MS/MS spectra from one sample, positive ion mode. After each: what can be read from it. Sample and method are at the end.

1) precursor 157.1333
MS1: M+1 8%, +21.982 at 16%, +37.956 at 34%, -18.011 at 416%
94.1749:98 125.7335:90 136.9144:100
Tentative composition C8H17N2O+. This ion alone may not settle the call. Much of the strong signal is not assigned to this ion. It comes off at 495 s. Energy setting: 50.

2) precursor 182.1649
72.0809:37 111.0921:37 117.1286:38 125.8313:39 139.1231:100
Ion C10H20N3+, likely [M+H]+ of C10H19N3; structure open. (p = 0.71) The spectrum may be mixed. It comes off at 495 s. Energy setting: 50.
Peak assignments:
  72.0809 C4H10N+ (loss of C6H10N2)
  111.0921 C6H11N2+ (loss of C4H9N)
  139.1231 C8H15N2+ (loss of C2H5N)

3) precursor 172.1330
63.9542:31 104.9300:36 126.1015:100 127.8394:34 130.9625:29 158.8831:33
Tentative composition C9H18NO2+. Much of the strong signal is not assigned to this ion. The spectrum may be mixed. It comes off at 496 s. Energy setting: 50.

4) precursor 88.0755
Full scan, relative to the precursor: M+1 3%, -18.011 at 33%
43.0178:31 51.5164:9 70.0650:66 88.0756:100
Ion C4H10NO+, likely [M+H]+ of C4H9NO; structure open. (p = 0.88). It comes off at 497 s. Energy setting: 50.
Candidates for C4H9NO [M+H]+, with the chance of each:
  Dimethylacetamide, CC(=O)N(C)C (0.12)
  3-aminobutan-2-one, CC(=O)C(C)N (0.07)
  pyrrolidin-3-ol, OC1CCNC1 (0.04)
  2-(1-Aziridinyl)ethanol, OCCN1CC1 (0.03)
  none of these (0.74)
Peak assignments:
  43.0178 C2H3O+ (loss of C2H7N)
  70.0650 C4H8N+ (loss of H2O)
  88.0756 precursor

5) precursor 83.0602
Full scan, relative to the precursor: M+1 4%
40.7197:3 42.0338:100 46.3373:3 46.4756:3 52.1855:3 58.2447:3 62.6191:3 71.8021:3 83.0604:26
The ion is C4H7N2+. A better scan would help confirm this. (p = 0.98). It comes off at 496 s. Energy setting: 50.
Peak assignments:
  42.0338 C2H4N+ (loss of C2H3N)
  83.0604 precursor

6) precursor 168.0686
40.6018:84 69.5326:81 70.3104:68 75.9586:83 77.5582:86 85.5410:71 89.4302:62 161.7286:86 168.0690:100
The ion is C5H14NO3S+. A better scan would help confirm this. Much of the strong signal is not assigned to this ion. The spectrum may be mixed. It comes off at 495 s. Energy setting: 50.

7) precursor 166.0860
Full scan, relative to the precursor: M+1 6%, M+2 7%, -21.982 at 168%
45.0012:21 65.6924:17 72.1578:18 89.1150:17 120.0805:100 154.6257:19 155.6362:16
Ion C9H12NO2+, likely [M+H]+ of C9H11NO2; structure open. Much of the strong signal is not assigned to this ion. It comes off at 495 s. Energy setting: 50.

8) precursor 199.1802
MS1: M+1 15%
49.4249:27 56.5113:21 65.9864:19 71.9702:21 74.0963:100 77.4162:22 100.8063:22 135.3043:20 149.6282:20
Tentative composition C11H23N2O+. Much of the strong signal is not assigned to this ion. It comes off at 497 s. Energy setting: 50.

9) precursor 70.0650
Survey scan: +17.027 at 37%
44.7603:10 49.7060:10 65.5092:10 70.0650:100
The ion is C4H8N+. This ion alone may not settle the call. It comes off at 496 s. Energy setting: 50.

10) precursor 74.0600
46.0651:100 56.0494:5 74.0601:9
[M+H]+ of C3H7NO; best candidate, uncertain: Dimethylformamide, CN(C)C=O. (p = 0.53) The spectrum may be mixed. It comes off at 497 s. Energy setting: 50.
Candidates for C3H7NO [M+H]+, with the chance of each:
  Dimethylformamide, CN(C)C=O (0.53)
  N-Methylacetamide, CNC(C)=O (0.13)
  Aminoacetone, CC(=O)CN (0.04)
  Propanamide, CCC(N)=O (0.03)
  none of these (0.27)
Peak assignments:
  46.0651 C2H8N+ (loss of CO)
  56.0494 C3H6N+ (loss of H2O)
  74.0601 precursor

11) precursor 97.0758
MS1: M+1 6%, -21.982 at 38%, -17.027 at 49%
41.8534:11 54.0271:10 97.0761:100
Tentative composition C5H9N2+. A better scan would help confirm this. It comes off at 496 s. Energy setting: 50.

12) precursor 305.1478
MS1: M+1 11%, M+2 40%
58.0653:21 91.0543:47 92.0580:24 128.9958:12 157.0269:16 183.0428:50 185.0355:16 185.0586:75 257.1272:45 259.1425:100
Neutral losses: CH2O2 to 259.1425. Fragments with one fitting formula: 91.0543 C7H7+, 58.0653 C3H8N+. It comes off at 496 s. Energy setting: 50.

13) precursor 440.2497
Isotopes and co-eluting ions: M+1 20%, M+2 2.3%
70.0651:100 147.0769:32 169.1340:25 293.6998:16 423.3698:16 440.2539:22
Ion C20H34N5O6+, likely [M+H]+ of C20H33N5O6; structure open. Class: Polypeptides. A better scan would help confirm this. (p = 0.92). It comes off at 497 s. Energy setting: 50.
Candidates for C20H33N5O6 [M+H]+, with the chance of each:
  CC(C)C(N)C(=O)N1CCCC1C(=O)N1CCCC1C(=O)NC(CCC(N)=O)C(=O)O (in silico) (0.07)
  CC(C)C(NC(=O)C1CCCN1C(=O)C1CCCN1)C(=O)NC(CCC(N)=O)C(=O)O (in silico) (0.05)
  none of these (0.88)
Peak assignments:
  70.0651 C4H8N+
  147.0769 C5H11N2O3+
  169.1340 C9H17N2O+
  440.2539 precursor

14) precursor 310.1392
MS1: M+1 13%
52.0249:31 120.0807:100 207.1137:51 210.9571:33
Tentative composition C14H20N3O5+. A better scan would help confirm this. It comes off at 496 s. Energy setting: 50.

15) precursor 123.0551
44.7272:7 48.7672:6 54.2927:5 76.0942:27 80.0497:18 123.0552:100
The ion is C6H7N2O+. A better scan would help confirm this. The spectrum may be mixed. It comes off at 495 s. Energy setting: 50.

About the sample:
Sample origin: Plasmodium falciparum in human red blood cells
Mass spectrometer: Thermo Orbitrap Exploris 240
Sample metadata: strain: PfD7-GFP; time: 8 h; material: red blood cells; health: infected; treatment: vehicle (DMSO); chromatography: HILIC; Atlantis Premier BEH Z-HILIC (100 x 2.1mm, 1.7um)
Title: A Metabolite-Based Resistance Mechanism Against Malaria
